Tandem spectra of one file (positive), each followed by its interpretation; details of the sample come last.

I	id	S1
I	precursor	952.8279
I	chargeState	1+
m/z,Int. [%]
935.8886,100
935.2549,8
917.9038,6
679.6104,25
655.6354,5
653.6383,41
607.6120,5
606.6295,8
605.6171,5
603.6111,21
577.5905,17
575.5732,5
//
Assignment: Best ion formula, uncertain: C61H110NO6+. This scan alone may not settle the call. Eluted at 1680 s.

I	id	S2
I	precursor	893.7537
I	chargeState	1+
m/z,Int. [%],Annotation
637.6241,16,C43H82NaO+
625.6830,14,
624.5671,9,
623.5942,100,C40H79O4+
614.6130,6,
613.6104,80,C39H81O4+
612.5671,8,
611.5935,97,
601.5851,7,
597.5101,10,C36H69O6+
591.6297,7,
589.5957,6,
//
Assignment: C56H102NaO6+; most likely C56H102O6 as [M+Na]+. No structure assigned. This scan alone may not settle the call. Estimated probability 0.89. Eluted at 1685 s.

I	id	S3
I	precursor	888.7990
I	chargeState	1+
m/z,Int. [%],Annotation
871.8585,67,
853.8587,9,
615.6132,16,
603.5997,17,
601.5890,100,C41H77O2+
591.5961,75,
589.6295,82,C41H81O+
587.6263,4,
577.6002,4,
575.5978,8,
//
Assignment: Best ion formula, uncertain: C56H106NO6+. Estimated probability 0.87. Eluted at 1686 s.

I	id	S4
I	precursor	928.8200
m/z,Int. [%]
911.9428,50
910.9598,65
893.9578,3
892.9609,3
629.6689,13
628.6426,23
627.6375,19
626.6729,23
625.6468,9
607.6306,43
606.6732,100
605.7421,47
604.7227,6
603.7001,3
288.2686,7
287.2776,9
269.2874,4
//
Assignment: Best ion formula, uncertain: C59H108NO6+. The selected precursor is its M+2 isotope peak. Eluted at 1690 s.

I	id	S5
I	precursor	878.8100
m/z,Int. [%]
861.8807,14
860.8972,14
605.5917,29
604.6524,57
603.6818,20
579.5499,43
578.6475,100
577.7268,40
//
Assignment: Best ion formula, uncertain: C55H106NO6+. The selected precursor is its M+2 isotope peak. Eluted at 1692 s.

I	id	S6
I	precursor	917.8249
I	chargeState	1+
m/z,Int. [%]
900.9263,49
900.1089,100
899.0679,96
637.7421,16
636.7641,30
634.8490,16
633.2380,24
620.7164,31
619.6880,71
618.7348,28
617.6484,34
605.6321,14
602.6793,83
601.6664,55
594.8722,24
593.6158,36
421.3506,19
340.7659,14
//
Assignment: Best ion formula, uncertain: C57H109N2O6+. This ion alone may not settle the call. Eluted at 1694 s.

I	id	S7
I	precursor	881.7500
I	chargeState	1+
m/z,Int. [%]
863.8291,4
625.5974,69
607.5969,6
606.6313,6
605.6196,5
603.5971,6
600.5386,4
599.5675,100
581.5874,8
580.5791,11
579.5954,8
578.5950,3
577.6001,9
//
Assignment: Composition C55H102NaO6+; not identified further. This scan alone may not settle the call. Eluted at 1695 s.

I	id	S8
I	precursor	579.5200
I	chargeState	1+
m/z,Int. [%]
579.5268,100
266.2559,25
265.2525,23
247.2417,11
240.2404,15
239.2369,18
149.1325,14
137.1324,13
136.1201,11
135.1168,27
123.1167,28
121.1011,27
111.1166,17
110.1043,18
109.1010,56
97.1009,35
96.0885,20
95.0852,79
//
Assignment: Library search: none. No confident formula. Low-mass fragments fit 149.1325 C11H17+, 137.1324 C10H17+, 135.1168 C10H15+, 123.1167 C9H15+, 121.1011 C9H13+, 111.1166 C8H15+, 109.1010 C8H13+, 97.1009 C7H13+, 95.0852 C7H11+. Eluted at 1697 s.

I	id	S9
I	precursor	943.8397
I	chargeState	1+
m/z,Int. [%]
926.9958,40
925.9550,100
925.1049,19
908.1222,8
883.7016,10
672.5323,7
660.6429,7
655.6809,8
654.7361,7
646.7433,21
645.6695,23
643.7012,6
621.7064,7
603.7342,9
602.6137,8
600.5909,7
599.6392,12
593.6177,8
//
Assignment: Best ion formula, uncertain: C59H111N2O6+. This ion alone may not settle the call. Eluted at 1698 s.

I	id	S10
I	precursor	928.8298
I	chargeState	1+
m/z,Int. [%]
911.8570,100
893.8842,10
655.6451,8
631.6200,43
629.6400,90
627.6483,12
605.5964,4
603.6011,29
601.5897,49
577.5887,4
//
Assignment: Best ion formula, uncertain: C59H110NO6+. This scan alone may not settle the call. Eluted at 1700 s.

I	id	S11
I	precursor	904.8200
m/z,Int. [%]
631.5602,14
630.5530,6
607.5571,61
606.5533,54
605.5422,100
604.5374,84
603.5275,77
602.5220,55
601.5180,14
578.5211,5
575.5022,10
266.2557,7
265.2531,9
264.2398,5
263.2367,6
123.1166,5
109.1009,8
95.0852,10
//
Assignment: Composition C57H108NO6+; not identified further. The selected precursor is its M+2 isotope peak. Eluted at 1703 s.

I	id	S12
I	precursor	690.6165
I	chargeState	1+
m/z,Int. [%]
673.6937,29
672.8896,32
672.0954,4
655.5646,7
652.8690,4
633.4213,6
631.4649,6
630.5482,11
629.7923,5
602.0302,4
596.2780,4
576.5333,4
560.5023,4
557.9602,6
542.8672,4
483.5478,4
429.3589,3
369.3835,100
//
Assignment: Best ion formula, uncertain: C47H80NO2+. This scan alone may not settle the call. Much of the strong signal is not assigned to this ion. Eluted at 1707 s.

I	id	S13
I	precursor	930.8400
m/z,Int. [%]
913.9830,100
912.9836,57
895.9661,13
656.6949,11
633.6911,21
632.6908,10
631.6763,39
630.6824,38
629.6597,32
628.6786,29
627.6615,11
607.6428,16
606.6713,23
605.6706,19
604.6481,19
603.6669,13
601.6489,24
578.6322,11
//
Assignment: Best ion formula, uncertain: C59H110NO6+. The selected precursor is its M+2 isotope peak. Eluted at 1707 s.

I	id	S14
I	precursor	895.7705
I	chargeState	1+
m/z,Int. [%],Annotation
639.6188,16,
626.6079,6,
625.6135,63,C40H81O4+
614.6024,10,
613.6113,100,C39H81O4+
611.6846,6,
603.6277,5,
599.5730,11,
591.6210,10,
//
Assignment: C56H104NaO6+; most likely C56H104O6 as [M+Na]+. No structure assigned. This scan alone may not settle the call. Estimated probability 0.92. Eluted at 1711 s.

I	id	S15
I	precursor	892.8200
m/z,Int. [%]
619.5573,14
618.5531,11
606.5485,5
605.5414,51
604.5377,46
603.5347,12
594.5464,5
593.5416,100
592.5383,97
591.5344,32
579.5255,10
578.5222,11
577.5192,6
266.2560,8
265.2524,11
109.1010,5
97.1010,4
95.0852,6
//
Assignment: Best ion formula, uncertain: C56H108NO6+. The selected precursor is its M+2 isotope peak. Eluted at 1711 s.

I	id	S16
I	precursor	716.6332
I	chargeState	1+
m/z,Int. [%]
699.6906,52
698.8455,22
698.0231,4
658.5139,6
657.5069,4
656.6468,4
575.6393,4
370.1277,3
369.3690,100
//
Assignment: Best ion formula, uncertain: C49H82NO2+. This scan alone may not settle the call. Much of the strong signal is not assigned to this ion. Eluted at 1712 s.

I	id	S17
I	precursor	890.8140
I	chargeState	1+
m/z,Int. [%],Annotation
873.9011,14,
873.1884,3,
617.5736,14,C40H75NO3+•
605.5494,4,
603.5848,57,
593.5618,8,
591.5700,100,C39H75O3+
589.5920,9,C40H77O2+
577.5556,11,C38H73O3+
//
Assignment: Best ion formula, uncertain: C56H108NO6+. Eluted at 1715 s.

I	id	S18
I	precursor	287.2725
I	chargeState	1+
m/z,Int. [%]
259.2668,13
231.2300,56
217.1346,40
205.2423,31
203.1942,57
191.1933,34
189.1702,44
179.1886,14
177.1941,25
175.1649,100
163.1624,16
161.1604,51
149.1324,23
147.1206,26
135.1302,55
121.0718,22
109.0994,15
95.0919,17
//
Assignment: Composition C21H35+; not identified further. This scan alone may not settle the call. Much of the strong signal is not assigned to this ion. Eluted at 1718 s.

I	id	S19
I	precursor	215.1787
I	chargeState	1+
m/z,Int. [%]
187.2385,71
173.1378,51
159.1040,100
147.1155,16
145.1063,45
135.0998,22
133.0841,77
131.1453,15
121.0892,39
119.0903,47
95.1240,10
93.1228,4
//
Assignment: Best ion formula, uncertain: C16H23+. This spectrum alone may not be enough to confirm it. Much of the strong signal is not assigned to this ion. Eluted at 1720 s.

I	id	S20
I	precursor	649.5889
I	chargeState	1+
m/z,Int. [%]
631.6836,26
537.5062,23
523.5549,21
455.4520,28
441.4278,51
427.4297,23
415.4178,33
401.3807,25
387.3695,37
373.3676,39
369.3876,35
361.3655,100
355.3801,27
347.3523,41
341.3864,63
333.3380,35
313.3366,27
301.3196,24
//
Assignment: Best ion formula, uncertain: C45H77O2+. This scan alone may not settle the call. Much of the strong signal is not assigned to this ion. Eluted at 1720 s.

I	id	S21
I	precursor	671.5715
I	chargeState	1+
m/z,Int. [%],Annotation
671.5739,88,C45H76NaO2+ (precursor)
369.3514,15,C27H45+
304.2327,11,
303.2294,100,C18H32NaO2+
161.1325,5,C12H17+
147.1169,5,C11H15+
135.1167,3,
//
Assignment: Tentatively the lipid CE 18:2 (C45H76O2, [M+Na]+). Estimated probability 0.57. Eluted at 1722 s.

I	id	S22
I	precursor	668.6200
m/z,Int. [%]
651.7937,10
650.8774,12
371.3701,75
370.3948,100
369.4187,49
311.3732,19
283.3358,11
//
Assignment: Best ion formula, uncertain: C41H82NO5+. This scan alone may not settle the call. Eluted at 1722 s.

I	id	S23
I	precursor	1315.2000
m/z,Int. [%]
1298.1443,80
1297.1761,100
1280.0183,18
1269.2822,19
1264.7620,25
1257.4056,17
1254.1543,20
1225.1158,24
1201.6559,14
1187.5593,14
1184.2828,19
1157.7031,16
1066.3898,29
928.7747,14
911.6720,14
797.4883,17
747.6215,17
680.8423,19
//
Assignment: Composition C90H156NO4+; not identified further. This ion alone may not settle the call. Eluted at 1724 s.

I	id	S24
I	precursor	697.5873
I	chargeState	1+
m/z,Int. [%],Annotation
697.5886,60,C47H78NaO2+ (precursor)
369.3512,13,C27H45+
330.2482,14,
329.2450,100,C20H34NaO2+
175.1481,3,
161.1325,6,C12H17+
149.1324,3,
147.1168,6,C11H15+
135.1167,3,
//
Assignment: C47H78NaO2+; most likely C47H78O2 as [M+Na]+. No structure assigned. Estimated probability 0.94. Eluted at 1724 s.

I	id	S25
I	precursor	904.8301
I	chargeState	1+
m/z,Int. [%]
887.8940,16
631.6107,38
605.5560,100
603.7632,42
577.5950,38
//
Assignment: Best ion formula, uncertain: C57H110NO6+. Eluted at 1726 s.

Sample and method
Organism: Homo sapiens
MS platform: LTQ Velos ETD
Clinical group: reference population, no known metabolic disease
Method: LC-MS/MS lipidomics positive mode
Material: blood plasma
Project: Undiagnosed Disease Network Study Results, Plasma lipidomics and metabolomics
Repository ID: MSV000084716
